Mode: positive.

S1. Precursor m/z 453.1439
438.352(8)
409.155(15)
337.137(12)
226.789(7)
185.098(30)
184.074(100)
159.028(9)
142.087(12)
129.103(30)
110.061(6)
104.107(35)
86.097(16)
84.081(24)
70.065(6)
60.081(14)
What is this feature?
Neutral losses: CO2 to 409.155. Fragments with one fitting formula: 142.087 C7H12NO2+, 129.103 C6H13N2O+, 104.107 C5H14NO+, 86.097 C5H12N+, 84.081 C5H10N+, 70.065 C4H8N+, 60.081 C3H10N+. Ranked ion formulas (unconfirmed): C19H25N4O7S+ (score 0.49, explains 82%). It comes off at 26 s.

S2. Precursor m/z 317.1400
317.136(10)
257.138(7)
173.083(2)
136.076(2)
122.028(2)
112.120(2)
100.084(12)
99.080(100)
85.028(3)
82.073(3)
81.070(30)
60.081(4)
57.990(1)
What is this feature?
Fragments with one fitting formula: 99.080 C6H11O+, 81.070 C6H9+. It comes off at 172 s.

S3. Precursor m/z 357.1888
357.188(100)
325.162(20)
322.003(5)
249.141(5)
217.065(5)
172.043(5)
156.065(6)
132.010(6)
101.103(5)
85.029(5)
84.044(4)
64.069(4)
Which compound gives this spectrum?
Neutral losses: CH4O to 325.162. Fragments with one fitting formula: 85.029 C4H5O2+, 84.044 C4H6NO+. It comes off at 201 s.

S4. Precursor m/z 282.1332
282.133(85) "C14H20NO5+ precursor"
249.835(8)
209.117(9) "C12H17O3+ loss of C2H3NO2"
205.929(7)
182.045(50) "C8H8NO4+ loss of C6H12O"
149.097(12) "C10H13O+ loss of C4H7NO4"
145.934(8)
136.040(11) "C7H6NO2+ loss of C7H14O3"
109.065(100) "C7H9O+ loss of C7H11NO4"
107.085(11) "C8H11+ loss of C6H9NO5"
94.933(6)
93.070(8) "C7H9+ loss of C7H11NO5"
81.070(68) "C6H9+"
79.055(7) "C6H7+"
70.029(9) "C3H4NO+"
63.084(5)
Annotation?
Ion formula probably C14H20NO5+. Confidence 0.66. It comes off at 229 s.

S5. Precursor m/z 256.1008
256.099(37) "C12H18NO3S+ precursor"
232.928(21)
181.122(10) "C11H17O2+ loss of CHNOS"
153.128(9) "C10H17O+ loss of C2HNO2S"
145.101(20) "C11H13+ loss of CH5NO3S"
140.068(10)
135.117(100) "C10H15+ loss of C2H3NO3S"
107.086(36) "C8H11+ loss of C4H7NO3S"
97.101(9) "C7H13+ loss of C5H5NO3S"
97.065(12) "C6H9O+ loss of C6H9NO2S"
94.073(8)
93.070(56) "C7H9+ loss of C5H9NO3S"
84.960(10)
81.070(21) "C6H9+ loss of C6H9NO3S"
79.054(33) "C6H7+ loss of C6H11NO3S"
69.070(10) "C5H9+ loss of C7H9NO3S"
67.055(46) "C5H7+ loss of C7H11NO3S"
57.034(26) "C3H5O+ loss of C9H13NO2S"
Which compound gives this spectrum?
Ion formula probably C12H18NO3S+. Confidence 0.56. It comes off at 231 s.

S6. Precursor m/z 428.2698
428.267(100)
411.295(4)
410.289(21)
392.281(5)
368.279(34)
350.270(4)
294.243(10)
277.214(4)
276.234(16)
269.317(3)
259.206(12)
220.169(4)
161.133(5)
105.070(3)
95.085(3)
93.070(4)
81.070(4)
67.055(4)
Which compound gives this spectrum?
Fragments with one fitting formula: 161.133 C12H17+, 105.070 C8H9+, 95.085 C7H11+, 93.070 C7H9+, 81.070 C6H9+, 67.055 C5H7+. It comes off at 261 s.

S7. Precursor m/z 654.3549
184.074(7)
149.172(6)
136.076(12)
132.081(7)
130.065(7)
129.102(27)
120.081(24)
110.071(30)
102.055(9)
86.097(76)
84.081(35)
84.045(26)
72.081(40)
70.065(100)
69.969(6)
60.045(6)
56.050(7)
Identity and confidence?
Fragments with one fitting formula: 136.076 C8H10NO+, 132.081 C9H10N+, 130.065 C9H8N+, 120.081 C8H10N+, 110.071 C5H8N3+, 102.055 C4H8NO2+, 86.097 C5H12N+, 84.081 C5H10N+, 84.045 C4H6NO+, 72.081 C4H10N+, 70.065 C4H8N+, 60.045 C2H6NO+, 56.050 C3H6N+. It comes off at 269 s.

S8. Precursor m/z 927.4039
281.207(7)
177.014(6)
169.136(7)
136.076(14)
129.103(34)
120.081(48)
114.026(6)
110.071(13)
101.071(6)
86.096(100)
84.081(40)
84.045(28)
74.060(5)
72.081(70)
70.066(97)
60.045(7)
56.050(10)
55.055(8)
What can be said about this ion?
Fragments with one fitting formula: 136.076 C8H10NO+, 129.103 C6H13N2O+, 120.081 C8H10N+, 110.071 C5H8N3+, 101.071 C4H9N2O+, 86.096 C5H12N+, 84.081 C5H10N+, 84.045 C4H6NO+, 74.060 C3H8NO+, 72.081 C4H10N+, 70.066 C4H8N+, 60.045 C2H6NO+, 56.050 C3H6N+, 55.055 C4H7+. It comes off at 276 s.

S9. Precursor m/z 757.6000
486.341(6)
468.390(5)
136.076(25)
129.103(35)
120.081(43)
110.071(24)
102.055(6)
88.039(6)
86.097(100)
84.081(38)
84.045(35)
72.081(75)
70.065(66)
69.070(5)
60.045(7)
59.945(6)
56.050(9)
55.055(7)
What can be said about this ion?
Fragments with one fitting formula: 136.076 C8H10NO+, 129.103 C6H13N2O+, 120.081 C8H10N+, 110.071 C5H8N3+, 102.055 C4H8NO2+, 88.039 C3H6NO2+, 86.097 C5H12N+, 84.081 C5H10N+, 84.045 C4H6NO+, 72.081 C4H10N+, 70.065 C4H8N+, 69.070 C5H9+, 60.045 C2H6NO+, 56.050 C3H6N+, 55.055 C4H7+. It comes off at 278 s.

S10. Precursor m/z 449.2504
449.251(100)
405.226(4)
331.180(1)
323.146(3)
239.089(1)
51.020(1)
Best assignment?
Ion formula probably C23H38NaO7+. It comes off at 279 s.

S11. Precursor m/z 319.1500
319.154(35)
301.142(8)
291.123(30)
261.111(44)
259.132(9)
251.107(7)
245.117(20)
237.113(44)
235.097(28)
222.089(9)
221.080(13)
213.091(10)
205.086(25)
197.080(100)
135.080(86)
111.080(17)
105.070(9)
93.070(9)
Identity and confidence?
Fragments with one fitting formula: 135.080 C9H11O+, 111.080 C7H11O+, 105.070 C8H9+, 93.070 C7H9+. It comes off at 314 s.

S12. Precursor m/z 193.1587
193.159(100) "C13H21O+ precursor"
175.148(64) "C13H19+ loss of H2O"
137.096(18) "C9H13O+ loss of C4H8"
135.117(49) "C10H15+ loss of C3H6O"
135.044(65)
133.101(35) "C10H13+ loss of C3H8O"
123.081(12) "C8H11O+ loss of C5H10"
119.085(20) "C9H11+ loss of C4H10O"
107.086(15) "C8H11+ loss of C5H10O"
105.070(16) "C8H9+ loss of C5H12O"
95.086(17) "C7H11+ loss of C6H10O"
95.049(12) "C6H7O+ loss of C7H14"
93.070(12) "C7H9+ loss of C6H12O"
91.054(11) "C7H7+ loss of C6H14O"
81.070(21) "C6H9+ loss of C7H12O"
81.034(15) "C5H5O+ loss of C8H16"
79.054(11) "C6H7+ loss of C7H14O"
58.066(20)
Annotation?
Ion C13H21O+, likely [M+H]+ of C13H20O; structure open. Confidence 0.78. It comes off at 315 s.

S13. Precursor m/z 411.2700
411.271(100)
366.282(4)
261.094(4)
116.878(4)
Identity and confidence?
Ion formula probably C21H40NaO6+. This scan alone may not settle the call. It comes off at 333 s.

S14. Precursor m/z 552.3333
412.316(10)
411.311(100) "C24H43O5+ loss of C2H8NO4P"
365.264(12)
364.262(99) "C18H39NO4P+ loss of C8H12O5"
266.284(71) "C18H36N+"
189.076(89) "C8H13O5+"
173.081(8) "C8H13O4+"
124.076(10) "C7H10NO+"
115.039(43) "C5H7O3+"
109.102(10) "C8H13+"
99.044(39) "C5H7O2+"
95.086(18) "C7H11+"
87.044(34) "C4H7O2+"
85.101(12) "C6H13+"
81.070(12) "C6H9+"
71.086(18) "C5H11+"
71.050(46) "C4H7O+"
57.071(16) "C4H9+"
Identity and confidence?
Ion formula probably C26H51NO9P+. Confidence 0.58. It comes off at 392 s.

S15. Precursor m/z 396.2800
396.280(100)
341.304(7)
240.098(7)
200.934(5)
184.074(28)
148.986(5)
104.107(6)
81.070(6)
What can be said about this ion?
Fragments with one fitting formula: 104.107 C5H14NO+, 81.070 C6H9+. It comes off at 403 s.

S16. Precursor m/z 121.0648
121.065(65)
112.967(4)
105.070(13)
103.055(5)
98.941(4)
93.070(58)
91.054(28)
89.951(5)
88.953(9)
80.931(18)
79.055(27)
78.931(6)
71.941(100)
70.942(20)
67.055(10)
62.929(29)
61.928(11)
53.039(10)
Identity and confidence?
The ion is C8H9O+. This scan alone may not settle the call. It comes off at 422 s.

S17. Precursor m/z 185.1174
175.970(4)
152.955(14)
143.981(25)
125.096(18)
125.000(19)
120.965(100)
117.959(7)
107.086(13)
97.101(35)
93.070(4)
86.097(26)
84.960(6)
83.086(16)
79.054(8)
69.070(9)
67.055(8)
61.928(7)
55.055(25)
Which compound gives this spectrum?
Neutral losses: C2H4O2 to 125.096. Fragments with one fitting formula: 125.096 C8H13O+, 107.086 C8H11+, 97.101 C7H13+, 83.086 C6H11+, 79.054 C6H7+, 69.070 C5H9+, 67.055 C5H7+, 55.055 C4H7+. It comes off at 433 s.

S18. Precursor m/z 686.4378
627.363(57) "C31H57NaO9P+ loss of C3H9N"
541.520(8)
504.377(12)
503.371(88) "C29H52NaO5+ loss of C5H14NO4P"
255.033(8)
250.027(7)
184.073(72)
168.060(8)
146.982(96) "C2H5NaO4P+"
95.085(42) "C7H11+"
86.097(100) "C5H12N+"
77.921(6)
57.070(7) "C4H9+"
Annotation?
Probably PC 26:1;O, C34H66NO9P, as [M+Na]+. Confidence 0.84. It comes off at 464 s.

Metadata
Organism: Mus musculus
Instrument: Q Exactive
Study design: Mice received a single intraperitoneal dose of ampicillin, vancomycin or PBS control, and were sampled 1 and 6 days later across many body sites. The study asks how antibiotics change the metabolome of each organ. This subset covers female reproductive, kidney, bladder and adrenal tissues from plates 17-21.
This injection: extract: methanol-water (1:1); sex: female; method: C18 reverse phase, positive ESI, Q Exactive; material: kidney
Title: ABX 3D Mouse Plates 17-21
